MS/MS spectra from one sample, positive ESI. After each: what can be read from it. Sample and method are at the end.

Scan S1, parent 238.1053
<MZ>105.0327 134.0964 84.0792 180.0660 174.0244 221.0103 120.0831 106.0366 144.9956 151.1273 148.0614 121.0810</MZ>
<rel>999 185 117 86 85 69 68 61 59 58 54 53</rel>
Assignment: Fragments with one fitting formula: 134.0964 C9H12N+, 84.0792 C5H10N+. Formula candidates: C12H16NO4+ 0.26. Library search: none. RT 124 s.

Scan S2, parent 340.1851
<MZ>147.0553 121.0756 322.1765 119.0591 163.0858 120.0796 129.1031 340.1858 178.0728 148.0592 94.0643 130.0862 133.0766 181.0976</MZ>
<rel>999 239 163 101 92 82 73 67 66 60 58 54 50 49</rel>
<label>"C8H7N2O+" "C7H9N2+" "C16H24N3O4+ (loss of H2O)" "C7H7N2+" "C9H11N2O+" "C8H10N+" "C6H13N2O+" "C16H26N3O5+ (precursor)" "" "" "C6H8N+" "C6H12NO2+" "C8H9N2+" "C9H13N2O2+"</label>
Assignment: C16H26N3O5+; most likely C16H25N3O5 as [M+H]+. No structure assigned. This scan alone may not settle the call. (p = 0.77). RT 150 s.

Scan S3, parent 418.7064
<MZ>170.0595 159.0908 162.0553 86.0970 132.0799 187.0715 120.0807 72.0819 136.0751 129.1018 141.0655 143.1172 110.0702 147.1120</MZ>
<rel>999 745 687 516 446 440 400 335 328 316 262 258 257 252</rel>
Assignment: Fragments with one fitting formula: 120.0807 C8H10N+, 86.0970 C5H12N+, 72.0819 C4H10N+. Often a marker: 120.0807 (phenylalanine immonium), 86.0970 (leucine or isoleucine immonium); isomers are possible. No formula scored well. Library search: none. RT 174 s.

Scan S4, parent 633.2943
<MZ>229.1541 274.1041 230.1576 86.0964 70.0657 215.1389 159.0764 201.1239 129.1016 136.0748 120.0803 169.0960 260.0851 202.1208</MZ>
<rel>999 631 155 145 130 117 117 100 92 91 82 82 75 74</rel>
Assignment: Fragments with one fitting formula: 86.0964 C5H12N+, 70.0657 C4H8N+. No formula scored well. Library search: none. RT 200 s.

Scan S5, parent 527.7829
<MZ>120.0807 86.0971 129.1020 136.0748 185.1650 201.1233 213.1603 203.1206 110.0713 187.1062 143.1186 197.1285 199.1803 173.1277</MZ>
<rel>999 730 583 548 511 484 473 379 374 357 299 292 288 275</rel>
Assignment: Fragments with one fitting formula: 120.0807 C8H10N+, 86.0971 C5H12N+. Often a marker: 120.0807 (phenylalanine immonium), 86.0971 (leucine or isoleucine immonium); isomers are possible. No formula scored well. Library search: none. RT 220 s.

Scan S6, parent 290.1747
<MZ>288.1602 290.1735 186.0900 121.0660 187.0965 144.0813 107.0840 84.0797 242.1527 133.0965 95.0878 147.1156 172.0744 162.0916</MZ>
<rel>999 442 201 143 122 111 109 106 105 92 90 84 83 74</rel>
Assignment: Formula candidates: C17H24NO3+ 0.78. The first would be C17H23NO3 as [M+H]+. If C17H24NO3+: fragment formulas: 242.1527 C16H20NO+, 186.0900 C12H12NO+, 172.0744 C11H10NO+, 162.0916 C10H12NO+, 147.1156 C11H15+, 144.0813 C10H10N+, 121.0660 C8H9O+, 107.0840 C8H11+, 84.0797 C5H10N+. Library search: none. RT 220 s.

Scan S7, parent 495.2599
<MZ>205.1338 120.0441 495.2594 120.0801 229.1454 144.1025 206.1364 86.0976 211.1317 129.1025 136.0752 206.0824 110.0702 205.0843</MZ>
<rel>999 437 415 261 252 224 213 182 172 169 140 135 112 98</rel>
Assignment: Fragments with one fitting formula: 86.0976 C5H12N+. Often a marker: 86.0976 (leucine or isoleucine immonium); isomers are possible. No formula scored well. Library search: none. RT 228 s.

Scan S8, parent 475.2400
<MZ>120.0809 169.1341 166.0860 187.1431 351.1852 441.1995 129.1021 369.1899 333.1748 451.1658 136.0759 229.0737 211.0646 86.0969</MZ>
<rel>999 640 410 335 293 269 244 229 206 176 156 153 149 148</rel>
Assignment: Fragments with one fitting formula: 120.0809 C8H10N+, 86.0969 C5H12N+. Often a marker: 120.0809 (phenylalanine immonium); isomers are possible. No formula scored well. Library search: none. RT 249 s.

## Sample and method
Species: Mus musculus
Mass spectrometer: maXis
Preparation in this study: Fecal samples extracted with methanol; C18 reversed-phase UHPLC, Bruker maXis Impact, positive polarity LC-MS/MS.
Material: feces
Extract: methanol
Method: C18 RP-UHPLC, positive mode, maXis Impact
Dataset: SEED Mouse Fecal
Keywords: mouse, fecal, SEED
